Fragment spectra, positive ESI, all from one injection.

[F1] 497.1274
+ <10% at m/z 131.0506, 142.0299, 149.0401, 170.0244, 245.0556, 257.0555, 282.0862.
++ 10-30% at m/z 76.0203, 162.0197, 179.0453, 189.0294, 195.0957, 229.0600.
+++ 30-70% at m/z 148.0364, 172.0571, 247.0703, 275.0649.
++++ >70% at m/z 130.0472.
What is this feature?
Ion C20H25N4O9S+, likely [M+H]+ of C20H24N4O9S; structure open. Class: Carboxylic acids and derivatives. Retention 3.1 min.
Annotated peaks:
  76.0203 C2H6NS+
  148.0364 C3H6N3O4+
  179.0453 C8H7N2O3+
  282.0862 C15H12N3O3+

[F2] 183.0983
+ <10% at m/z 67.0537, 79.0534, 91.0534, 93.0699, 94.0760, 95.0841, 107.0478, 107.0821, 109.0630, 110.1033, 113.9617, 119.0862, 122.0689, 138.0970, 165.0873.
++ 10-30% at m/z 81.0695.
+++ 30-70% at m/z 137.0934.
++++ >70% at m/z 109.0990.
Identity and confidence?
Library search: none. No confident formula. Precursor loses CH2O2 to 137.0934, C2H2O3 to 109.0990. Retention 3.4 min.

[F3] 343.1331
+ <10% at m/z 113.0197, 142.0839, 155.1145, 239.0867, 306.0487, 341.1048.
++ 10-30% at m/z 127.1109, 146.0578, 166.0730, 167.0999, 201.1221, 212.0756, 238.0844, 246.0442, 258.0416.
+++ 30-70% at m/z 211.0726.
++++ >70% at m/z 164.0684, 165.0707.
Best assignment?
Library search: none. No confident formula. Precursor loses C6H8O6 to 167.0999. Retention 2.9 min.

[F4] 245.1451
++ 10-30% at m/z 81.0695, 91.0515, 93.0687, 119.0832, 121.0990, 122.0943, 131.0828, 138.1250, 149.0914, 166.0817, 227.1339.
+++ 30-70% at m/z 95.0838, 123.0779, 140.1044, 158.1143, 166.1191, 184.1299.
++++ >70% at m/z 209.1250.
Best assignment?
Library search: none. No confident formula. Precursor loses H2O to 227.1339, 2 H2O to 209.1250. Retention 3.2 min.

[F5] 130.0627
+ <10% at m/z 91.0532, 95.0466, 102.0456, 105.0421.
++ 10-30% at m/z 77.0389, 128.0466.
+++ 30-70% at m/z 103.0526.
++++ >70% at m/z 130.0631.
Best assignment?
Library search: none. No confident formula. Precursor loses HCN to 103.0526. Small ions: 77.0389 C6H5+. Retention 3.0 min.

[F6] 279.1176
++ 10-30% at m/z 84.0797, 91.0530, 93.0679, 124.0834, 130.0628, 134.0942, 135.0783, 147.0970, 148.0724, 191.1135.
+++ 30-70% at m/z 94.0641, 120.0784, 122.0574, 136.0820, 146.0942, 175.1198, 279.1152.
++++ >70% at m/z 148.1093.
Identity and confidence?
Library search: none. Formula candidates: C10H19N2O7+ 0.09. Small ions: 84.0797 C5H10N+. Commonly read as 84.0797 (lysine or pipecolate immonium), though other structures fit. Retention 3.0 min.

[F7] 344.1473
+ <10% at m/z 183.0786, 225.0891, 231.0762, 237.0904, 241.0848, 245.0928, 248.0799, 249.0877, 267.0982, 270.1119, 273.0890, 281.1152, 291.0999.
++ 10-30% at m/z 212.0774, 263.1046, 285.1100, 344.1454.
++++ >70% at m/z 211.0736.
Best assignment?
Best ion formula, uncertain: C19H22NO5+. Retention 2.5 min.
Annotated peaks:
  211.0736 C14H11O2+
  225.0891 C15H13O2+
  263.1046 C18H15O2+ loss of CH7NO3
  273.0890 C19H13O2+ loss of H9NO3
  285.1100 C17H17O4+ loss of C2H5NO
  344.1454 C19H22NO5+ (precursor)

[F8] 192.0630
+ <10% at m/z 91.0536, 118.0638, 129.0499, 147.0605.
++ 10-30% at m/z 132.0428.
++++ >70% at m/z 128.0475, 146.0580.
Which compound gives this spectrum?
Likely (2-oxo-2,3-dihydro-1H-indol-3-yl)acetic acid, O=C(O)CC1C(O)=Nc2ccccc21 (C10H9NO3, [M+H]+). Class: Indoles and derivatives. Retention 2.8 min.
Possible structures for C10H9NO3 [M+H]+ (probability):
  (2-oxo-2,3-dihydro-1H-indol-3-yl)acetic acid, O=C(O)CC1C(O)=Nc2ccccc21 (88%)
  not listed (12%)
Annotated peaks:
  91.0536 C7H7+ benzyl/tropylium
  118.0638 C8H8N+ loss of C2H2O3
  132.0428 C8H6NO+ from *C1C(O)=Nc2ccccc21

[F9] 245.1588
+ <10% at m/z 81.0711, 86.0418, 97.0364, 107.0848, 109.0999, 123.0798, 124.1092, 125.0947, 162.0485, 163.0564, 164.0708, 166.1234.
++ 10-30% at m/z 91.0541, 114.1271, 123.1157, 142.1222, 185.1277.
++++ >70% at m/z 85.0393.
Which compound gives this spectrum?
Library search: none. No confident formula. Small ions: 114.1271 C7H16N+, 85.0393 C3H5N2O+, 81.0711 C6H9+. Retention 2.5 min.

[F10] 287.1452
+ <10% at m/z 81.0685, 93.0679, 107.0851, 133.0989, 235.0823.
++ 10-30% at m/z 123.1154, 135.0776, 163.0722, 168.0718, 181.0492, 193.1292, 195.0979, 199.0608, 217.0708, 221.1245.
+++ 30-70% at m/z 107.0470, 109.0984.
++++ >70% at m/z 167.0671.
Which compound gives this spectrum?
Best ion formula, uncertain: C12H24NaO6+. A better scan would help confirm this. Retention 3.3 min.
Possible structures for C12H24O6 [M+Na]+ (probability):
  3-[2-[2-(2-propoxyethoxy)ethoxy]ethoxy]propanoic acid, CCCOCCOCCOCCOCCC(=O)O (11%)
  not listed (89%)
Annotated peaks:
  107.0470 C5H8NaO+
  107.0851 C8H11+
  135.0776 C7H12NaO+
  167.0671 C7H12NaO3+
  195.0979 C9H16NaO3+ loss of C3H8O3

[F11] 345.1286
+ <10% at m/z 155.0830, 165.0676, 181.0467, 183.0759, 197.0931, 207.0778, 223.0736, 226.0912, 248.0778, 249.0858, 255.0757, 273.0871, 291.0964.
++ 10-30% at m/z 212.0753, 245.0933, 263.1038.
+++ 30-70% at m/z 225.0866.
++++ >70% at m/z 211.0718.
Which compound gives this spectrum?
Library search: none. Formula candidates: C14H21N2O8+ 0.36. Retention 3.3 min.

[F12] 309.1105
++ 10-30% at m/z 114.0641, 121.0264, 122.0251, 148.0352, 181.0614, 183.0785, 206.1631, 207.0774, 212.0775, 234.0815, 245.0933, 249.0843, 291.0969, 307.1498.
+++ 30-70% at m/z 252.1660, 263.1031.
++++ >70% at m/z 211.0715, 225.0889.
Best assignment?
Best ion formula, uncertain: C19H17O4+. A better scan would help confirm this. Much of the strong signal is not assigned to this ion. Retention 3.3 min.

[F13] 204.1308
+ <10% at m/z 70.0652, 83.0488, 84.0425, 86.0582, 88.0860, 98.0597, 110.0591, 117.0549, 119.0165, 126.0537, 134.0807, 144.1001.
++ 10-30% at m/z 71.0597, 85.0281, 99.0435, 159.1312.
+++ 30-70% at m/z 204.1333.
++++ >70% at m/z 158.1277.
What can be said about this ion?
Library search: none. No confident formula. Retention 0.4 min.

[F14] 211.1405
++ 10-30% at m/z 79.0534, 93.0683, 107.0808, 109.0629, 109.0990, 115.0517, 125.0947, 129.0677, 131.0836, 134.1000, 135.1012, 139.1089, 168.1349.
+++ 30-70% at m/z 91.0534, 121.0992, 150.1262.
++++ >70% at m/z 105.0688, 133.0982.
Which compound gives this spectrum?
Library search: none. No confident formula. Precursor loses HNCO to 168.1349. Small ions: 135.1012 C6H15O3+. Retention 3.0 min.

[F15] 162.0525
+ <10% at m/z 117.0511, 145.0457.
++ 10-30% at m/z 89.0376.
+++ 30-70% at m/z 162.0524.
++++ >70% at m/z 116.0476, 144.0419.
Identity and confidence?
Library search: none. Formula candidates: C7H9NNaO2+ 0.31. Precursor loses H2O to 144.0419, CH2O2 to 116.0476. Retention 2.9 min.

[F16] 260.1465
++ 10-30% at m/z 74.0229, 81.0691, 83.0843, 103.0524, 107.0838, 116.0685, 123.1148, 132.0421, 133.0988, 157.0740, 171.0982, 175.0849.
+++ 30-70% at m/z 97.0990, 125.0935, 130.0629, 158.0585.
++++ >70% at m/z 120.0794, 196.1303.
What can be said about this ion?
Ion C12H22NO5+, likely [M+H]+ of C12H21NO5; structure open. Retention 2.8 min.
Annotated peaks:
  74.0229 C2H4NO2+
  81.0691 C6H9+
  83.0843 C6H11+
  107.0838 C8H11+
  120.0794 C8H10N+
  158.0585 C10H8NO+

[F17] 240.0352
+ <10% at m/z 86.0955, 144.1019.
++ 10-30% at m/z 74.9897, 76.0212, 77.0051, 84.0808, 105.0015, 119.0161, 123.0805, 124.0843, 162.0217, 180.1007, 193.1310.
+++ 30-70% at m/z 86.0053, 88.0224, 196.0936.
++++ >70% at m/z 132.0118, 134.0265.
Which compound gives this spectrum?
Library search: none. Formula candidates: C7H14NO4S2+ 0.41. Retention 0.4 min.

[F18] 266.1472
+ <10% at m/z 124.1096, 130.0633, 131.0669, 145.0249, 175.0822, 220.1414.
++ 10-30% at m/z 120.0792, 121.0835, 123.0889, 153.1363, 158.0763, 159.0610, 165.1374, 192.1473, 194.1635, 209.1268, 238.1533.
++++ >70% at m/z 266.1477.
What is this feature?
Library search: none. Formula candidates: C13H20N3O3+ 0.15. Precursor loses CO to 238.1533, CH2O2 to 220.1414, C2H2O3 to 192.1473, C3H9NO2 to 175.0822. Retention 2.6 min.

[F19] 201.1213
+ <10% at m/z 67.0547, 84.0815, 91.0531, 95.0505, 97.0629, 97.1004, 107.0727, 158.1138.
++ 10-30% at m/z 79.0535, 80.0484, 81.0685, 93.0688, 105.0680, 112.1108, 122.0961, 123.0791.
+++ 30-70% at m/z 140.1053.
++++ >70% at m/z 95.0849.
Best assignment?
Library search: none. Formula candidates: C9H17N2O3+ 0.11. Small ions: 112.1108 C7H14N+, 97.1004 C7H13+. Retention 2.6 min.

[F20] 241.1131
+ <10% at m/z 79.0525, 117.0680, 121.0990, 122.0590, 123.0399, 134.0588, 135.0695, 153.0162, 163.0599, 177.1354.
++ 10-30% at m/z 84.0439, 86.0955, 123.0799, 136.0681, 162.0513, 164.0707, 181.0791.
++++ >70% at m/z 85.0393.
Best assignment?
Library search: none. No confident formula. Small ions: 86.0955 C5H12N+, 85.0393 C3H5N2O+. Retention 2.6 min.

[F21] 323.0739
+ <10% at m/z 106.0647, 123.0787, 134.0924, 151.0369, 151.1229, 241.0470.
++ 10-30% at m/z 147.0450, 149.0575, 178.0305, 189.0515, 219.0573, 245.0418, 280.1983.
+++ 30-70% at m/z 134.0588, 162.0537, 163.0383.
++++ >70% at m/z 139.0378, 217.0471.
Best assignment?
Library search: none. Formula candidates: C9H16N4O7P+ 0.20. Retention 2.6 min.

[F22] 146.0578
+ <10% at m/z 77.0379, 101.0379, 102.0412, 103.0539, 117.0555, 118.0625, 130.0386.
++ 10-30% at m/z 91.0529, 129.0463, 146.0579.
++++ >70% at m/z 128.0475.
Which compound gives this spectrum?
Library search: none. Formula candidates: C7H9NNaO+ 0.19. Precursor loses H2O to 128.0475. Retention 2.8 min.

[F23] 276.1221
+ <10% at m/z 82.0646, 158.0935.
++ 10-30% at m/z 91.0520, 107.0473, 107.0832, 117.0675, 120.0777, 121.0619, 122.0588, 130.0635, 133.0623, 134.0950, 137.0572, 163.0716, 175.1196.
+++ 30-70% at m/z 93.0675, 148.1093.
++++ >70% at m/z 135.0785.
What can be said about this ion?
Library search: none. No confident formula. Precursor loses C6H10O4 to 130.0635. Retention 3.0 min.

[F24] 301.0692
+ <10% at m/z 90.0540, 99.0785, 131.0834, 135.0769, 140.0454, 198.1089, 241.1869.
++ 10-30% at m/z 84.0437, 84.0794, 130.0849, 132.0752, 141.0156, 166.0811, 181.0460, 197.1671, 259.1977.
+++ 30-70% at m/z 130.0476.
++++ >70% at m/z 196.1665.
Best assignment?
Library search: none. No confident formula. Small ions: 90.0540 C3H8NO2+, 84.0794 C5H10N+. Commonly read as 84.0794 (lysine or pipecolate immonium), though other structures fit. Retention 2.9 min.

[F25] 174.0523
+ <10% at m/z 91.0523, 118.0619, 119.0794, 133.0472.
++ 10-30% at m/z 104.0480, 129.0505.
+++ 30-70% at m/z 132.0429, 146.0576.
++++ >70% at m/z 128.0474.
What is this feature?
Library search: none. Formula candidates: C8H9NNaO2+ 0.09. Precursor loses CO to 146.0576, C2H2O to 132.0429, CH2O2 to 128.0474. Retention 2.9 min.

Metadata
Species: Mus musculus
MS platform: maXis
Preparation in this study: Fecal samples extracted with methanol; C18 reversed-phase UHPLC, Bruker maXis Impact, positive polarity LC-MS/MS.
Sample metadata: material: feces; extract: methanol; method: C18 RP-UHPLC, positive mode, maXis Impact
Title: SEED Mouse Fecal
Tags: mouse, fecal, SEED
